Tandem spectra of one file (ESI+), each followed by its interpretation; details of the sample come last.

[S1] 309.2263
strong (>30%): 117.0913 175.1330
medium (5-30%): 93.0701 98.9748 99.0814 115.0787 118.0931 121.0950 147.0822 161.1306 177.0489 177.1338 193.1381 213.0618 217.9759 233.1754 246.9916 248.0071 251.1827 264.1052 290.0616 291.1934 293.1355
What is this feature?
Likely formula C15H32O6 ([M+H]+, ion C15H33O6+). This scan alone may not settle the call. (p = 0.75). RT 3.0 min.
Peaks: 251.1827 C12H27O5+ loss of C3H6O | 233.1754 C12H25O4+ loss of C3H8O2 | 175.1330 C9H19O3+ loss of C6H14O3 | 161.1306 C12H17+ loss of C3H16O6 | 117.0913 C6H13O2+ loss of C9H20O4 | 99.0814 C6H11O+ | 93.0701 C7H9+
Ranked candidates for C15H32O6 [M+H]+: PPG (5), CC(O)COC(C)COC(C)COC(C)COC(C)CO (22%) | CC(O)COC(C)COCC(C)OCC(C)OCC(C)O (3%) | something else (75%)

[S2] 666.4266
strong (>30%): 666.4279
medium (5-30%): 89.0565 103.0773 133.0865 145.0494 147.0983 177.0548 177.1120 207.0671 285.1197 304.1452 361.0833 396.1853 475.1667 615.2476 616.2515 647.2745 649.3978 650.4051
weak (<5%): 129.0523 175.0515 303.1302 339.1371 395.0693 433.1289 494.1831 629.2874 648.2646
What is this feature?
Tentative composition C29H64NO15+. RT 3.0 min.

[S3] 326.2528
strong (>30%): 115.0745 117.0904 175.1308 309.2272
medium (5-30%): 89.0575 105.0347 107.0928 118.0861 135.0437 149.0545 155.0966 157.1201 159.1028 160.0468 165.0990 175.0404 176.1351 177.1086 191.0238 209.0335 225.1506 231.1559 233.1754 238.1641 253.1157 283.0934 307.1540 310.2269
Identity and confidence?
Likely formula C15H32O6 ([M+NH4]+, ion C15H36NO6+). Class: Organooxygen compounds. This scan alone may not settle the call. (p = 0.92). RT 3.0 min.
Peaks: 309.2272 C15H33O6+ loss of NH3 | 238.1641 C10H24NO5+ loss of C5H12O | 233.1754 C12H25O4+ loss of C3H11NO2 | 175.1308 C9H19O3+ loss of C6H17NO3 | 117.0904 C6H13O2+ | 115.0745 C6H11O2+
Ranked candidates for C15H32O6 [M+NH4]+: OCCCOCCCOCCCOCCCOCCCO (31%) | PPG (5), CC(O)COC(C)COC(C)COC(C)COC(C)CO (12%) | CC(O)COCC(C)OC(C)COCC(C)OC(C)CO (4%) | something else (53%)

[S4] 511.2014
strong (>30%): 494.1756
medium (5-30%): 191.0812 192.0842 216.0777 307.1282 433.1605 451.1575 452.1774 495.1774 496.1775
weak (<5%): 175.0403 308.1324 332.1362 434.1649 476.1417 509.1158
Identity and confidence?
Neutral losses: NH3 to 494.1756. Candidate ion formulas, none certain: C26H31N4O5S+ (score 0.21, explains 90%); C23H29F2N4O7+ (score 0.15, explains 93%). RT 3.0 min.

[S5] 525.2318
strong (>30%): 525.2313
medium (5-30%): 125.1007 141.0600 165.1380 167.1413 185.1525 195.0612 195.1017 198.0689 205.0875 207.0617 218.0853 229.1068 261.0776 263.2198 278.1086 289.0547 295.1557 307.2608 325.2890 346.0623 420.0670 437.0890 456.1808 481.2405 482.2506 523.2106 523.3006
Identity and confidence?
Tentative composition C24H38NaO11+. This scan alone may not settle the call. RT 3.1 min.

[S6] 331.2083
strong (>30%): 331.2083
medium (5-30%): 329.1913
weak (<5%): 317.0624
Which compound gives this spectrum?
The ion is C15H32NaO6+. This ion alone may not settle the call. RT 3.0 min.

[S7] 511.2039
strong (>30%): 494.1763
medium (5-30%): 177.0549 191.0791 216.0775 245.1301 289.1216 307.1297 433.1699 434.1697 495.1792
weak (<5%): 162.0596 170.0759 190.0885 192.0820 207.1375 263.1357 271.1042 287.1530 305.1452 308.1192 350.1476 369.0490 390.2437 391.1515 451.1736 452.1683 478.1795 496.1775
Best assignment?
Neutral losses: NH3 to 494.1763. Candidate ion formulas, none certain: C22H31N4O10+ (score 0.46, explains 93%); C23H29F2N4O7+ (score 0.15, explains 100%). RT 3.1 min.

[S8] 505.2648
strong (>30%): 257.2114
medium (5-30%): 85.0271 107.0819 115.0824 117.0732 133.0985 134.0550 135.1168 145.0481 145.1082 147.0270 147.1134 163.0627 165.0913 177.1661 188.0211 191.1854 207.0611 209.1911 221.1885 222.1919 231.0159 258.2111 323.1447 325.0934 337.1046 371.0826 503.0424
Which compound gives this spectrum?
Tentative composition C24H41O11+. This scan alone may not settle the call. (p = 0.73). RT 3.0 min.
Peaks: 257.2114 C15H29O3+ | 221.1885 C15H25O+ | 209.1911 C14H25O+ | 165.0913 C10H13O2+ | 147.0270 C5H7O5+ | 145.0481 C6H9O4+ | 135.1168 C10H15+ | 85.0271 C4H5O2+

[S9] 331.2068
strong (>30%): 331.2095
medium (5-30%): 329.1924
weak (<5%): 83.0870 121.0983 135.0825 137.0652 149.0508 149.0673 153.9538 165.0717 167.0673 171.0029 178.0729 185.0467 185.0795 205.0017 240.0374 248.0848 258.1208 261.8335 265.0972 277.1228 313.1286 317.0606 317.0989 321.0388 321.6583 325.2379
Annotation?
Tentative composition C15H32NaO6+. This ion alone may not settle the call. RT 3.0 min.

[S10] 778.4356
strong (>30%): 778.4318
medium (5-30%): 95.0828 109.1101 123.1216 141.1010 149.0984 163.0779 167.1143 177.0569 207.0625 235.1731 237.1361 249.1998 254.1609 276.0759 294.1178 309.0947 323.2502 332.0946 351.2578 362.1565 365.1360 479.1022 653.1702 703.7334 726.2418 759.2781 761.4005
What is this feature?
Tentative composition C32H69NNaO18+. This ion alone may not settle the call. (p = 0.51). RT 3.0 min.
Peaks: 778.4318 precursor | 294.1178 C11H20NO8+ | 254.1609 C10H24NO6+

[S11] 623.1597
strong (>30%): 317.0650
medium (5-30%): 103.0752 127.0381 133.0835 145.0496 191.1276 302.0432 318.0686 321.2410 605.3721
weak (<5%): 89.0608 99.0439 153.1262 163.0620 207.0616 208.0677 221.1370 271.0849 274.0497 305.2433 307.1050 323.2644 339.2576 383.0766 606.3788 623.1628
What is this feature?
[M+H]+ of C28H30O16; a weak lead is COc1cc(-c2oc3cc(O)cc(O)c3c(=O)c2OC2OC(COC(=O)CC(C)(O)CC(=O)O)C(O)C(O)C2O)ccc1O or something close to it. This scan alone may not settle the call. (p = 0.52). RT 2.9 min.
Peaks: 623.1628 precursor | 317.0650 C16H13O7+ | 191.1276 C9H19O4+ | 153.1262 C10H17O+ | 145.0496 C6H9O4+ | 127.0381 C6H7O3+ | 103.0752 C5H11O2+ | 99.0439 C5H7O2+
Ranked candidates for C28H30O16 [M+H]+: COc1cc(-c2oc3cc(O)cc(O)c3c(=O)c2OC2OC(COC(=O)CC(C)(O)CC(=O)O)C(O)C(O)C2O)ccc1O (52%) | something else (48%)

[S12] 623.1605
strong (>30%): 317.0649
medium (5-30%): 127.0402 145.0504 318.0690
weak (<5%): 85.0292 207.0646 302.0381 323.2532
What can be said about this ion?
[M+H]+ of C28H30O16; a weak lead is COc1cc(-c2oc3cc(O)cc(O)c3c(=O)c2OC2OC(COC(=O)CC(C)(O)CC(=O)O)C(O)C(O)C2O)ccc1O or something close to it. (p = 0.56). RT 3.0 min.
Peaks: 317.0649 C16H13O7+ | 207.0646 C11H11O4+ | 145.0504 C6H9O4+ | 85.0292 C4H5O2+
Ranked candidates for C28H30O16 [M+H]+: COc1cc(-c2oc3cc(O)cc(O)c3c(=O)c2OC2OC(COC(=O)CC(C)(O)CC(=O)O)C(O)C(O)C2O)ccc1O (56%) | something else (44%)

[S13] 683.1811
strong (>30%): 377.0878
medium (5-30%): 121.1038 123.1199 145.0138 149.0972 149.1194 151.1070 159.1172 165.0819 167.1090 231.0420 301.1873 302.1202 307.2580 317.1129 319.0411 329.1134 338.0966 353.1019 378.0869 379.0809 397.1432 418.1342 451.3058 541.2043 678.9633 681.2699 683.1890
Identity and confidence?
Tentative composition C30H35O18+. (p = 0.60). RT 3.0 min.
Peaks: 379.0809 C21H15O7+ | 353.1019 C20H17O6+ | 329.1134 C22H17O3+ | 319.0411 C15H11O8+ | 317.1129 C21H17O3+ | 159.1172 C12H15+ | 145.0138 C5H5O5+

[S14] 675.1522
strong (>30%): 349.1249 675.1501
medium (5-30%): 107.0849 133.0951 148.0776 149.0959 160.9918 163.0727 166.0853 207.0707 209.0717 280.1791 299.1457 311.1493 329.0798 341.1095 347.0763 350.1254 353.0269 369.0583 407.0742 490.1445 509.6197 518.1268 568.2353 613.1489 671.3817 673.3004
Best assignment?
Tentative composition C29H32NaO17+. (p = 0.83). RT 3.0 min.
Peaks: 675.1501 precursor | 613.1489 C28H30NaO14+ loss of CH2O3 | 347.0763 C17H15O8+ | 341.1095 C12H21O11+ | 311.1493 C16H23O6+ | 163.0727 C8H12NaO2+ | 160.9918 CH5O9+ | 149.0959 C10H13O+ | 107.0849 C8H11+

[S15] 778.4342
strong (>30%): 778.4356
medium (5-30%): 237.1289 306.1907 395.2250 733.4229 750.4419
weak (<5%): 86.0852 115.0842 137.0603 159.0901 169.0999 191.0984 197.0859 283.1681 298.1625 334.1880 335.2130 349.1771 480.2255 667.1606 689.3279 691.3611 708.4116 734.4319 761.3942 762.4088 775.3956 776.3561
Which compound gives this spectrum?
Neutral losses: CO to 750.4419. RT 3.0 min.

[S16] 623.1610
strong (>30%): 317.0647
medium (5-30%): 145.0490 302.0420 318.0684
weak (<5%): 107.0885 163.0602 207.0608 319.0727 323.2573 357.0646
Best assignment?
[M+H]+ of C28H30O16; a weak lead is COc1cc(-c2oc3cc(O)cc(O)c3c(=O)c2OC2OC(COC(=O)CC(C)(O)CC(=O)O)C(O)C(O)C2O)ccc1O or something close to it. (p = 0.53). RT 3.0 min.
Peaks: 317.0647 C16H13O7+ | 163.0602 C6H11O5+ | 145.0490 C6H9O4+
Ranked candidates for C28H30O16 [M+H]+: COc1cc(-c2oc3cc(O)cc(O)c3c(=O)c2OC2OC(COC(=O)CC(C)(O)CC(=O)O)C(O)C(O)C2O)ccc1O (53%) | something else (47%)

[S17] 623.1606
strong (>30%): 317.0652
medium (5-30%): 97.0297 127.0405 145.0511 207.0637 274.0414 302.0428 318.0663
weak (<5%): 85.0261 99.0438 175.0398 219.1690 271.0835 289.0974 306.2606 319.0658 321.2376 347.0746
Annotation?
[M+H]+ of C28H30O16; a weak lead is COc1cc(-c2oc3cc(O)cc(O)c3c(=O)c2OC2OC(COC(=O)CC(C)(O)CC(=O)O)C(O)C(O)C2O)ccc1O or something close to it. (p = 0.54). RT 3.0 min.
Peaks: 317.0652 C16H13O7+ | 289.0974 C23H13+ | 207.0637 C11H11O4+ | 99.0438 C5H7O2+
Ranked candidates for C28H30O16 [M+H]+: COc1cc(-c2oc3cc(O)cc(O)c3c(=O)c2OC2OC(COC(=O)CC(C)(O)CC(=O)O)C(O)C(O)C2O)ccc1O (54%) | something else (46%)

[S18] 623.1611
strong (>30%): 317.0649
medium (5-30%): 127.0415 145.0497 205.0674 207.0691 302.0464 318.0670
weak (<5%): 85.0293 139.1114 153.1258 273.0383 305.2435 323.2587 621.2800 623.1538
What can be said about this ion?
[M+H]+ of C28H30O16; a weak lead is COc1cc(-c2oc3cc(O)cc(O)c3c(=O)c2OC2OC(COC(=O)CC(C)(O)CC(=O)O)C(O)C(O)C2O)ccc1O or something close to it. (p = 0.54). RT 2.9 min.
Peaks: 623.1538 precursor | 317.0649 C16H13O7+ | 153.1258 C10H17O+ | 145.0497 C6H9O4+ | 85.0293 C4H5O2+
Ranked candidates for C28H30O16 [M+H]+: COc1cc(-c2oc3cc(O)cc(O)c3c(=O)c2OC2OC(COC(=O)CC(C)(O)CC(=O)O)C(O)C(O)C2O)ccc1O (54%) | something else (46%)

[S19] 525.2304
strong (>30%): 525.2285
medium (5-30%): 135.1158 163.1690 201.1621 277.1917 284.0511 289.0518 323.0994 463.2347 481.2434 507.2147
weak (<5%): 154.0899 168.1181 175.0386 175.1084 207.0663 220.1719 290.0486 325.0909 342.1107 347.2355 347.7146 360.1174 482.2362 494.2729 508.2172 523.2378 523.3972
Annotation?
Tentative composition C24H38NaO11+. (p = 0.58). RT 3.1 min.
Peaks: 525.2285 precursor | 507.2147 C24H36NaO10+ loss of H2O | 481.2434 C23H38NaO9+ loss of CO2 | 207.0663 C11H11O4+ | 175.1084 C10H16NaO+ | 175.0386 C10H7O3+ | 135.1158 C10H15+

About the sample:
Organism: Citrus sinensis
Acquired on: maXis 4G
Material: leaf
Extract: ethanol (100%)
Study: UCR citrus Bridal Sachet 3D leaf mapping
Tags: citrus, orange, HLB, greening, leaf
